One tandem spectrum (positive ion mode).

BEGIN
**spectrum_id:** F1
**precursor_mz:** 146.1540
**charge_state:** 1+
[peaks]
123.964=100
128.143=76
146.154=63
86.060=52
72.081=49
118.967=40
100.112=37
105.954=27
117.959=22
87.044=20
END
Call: Ion C8H20NO+, likely [M+H]+ of C8H19NO; structure open. Some main peaks are unassigned, so the spectrum may be mixed. Elutes at 0.3 min.

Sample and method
Mass spectrometer: Q Exactive
Method: C18 positive mode DDA Q Exactive
Run type: blank
Project: Maternal Infant Mouse Antibiotics
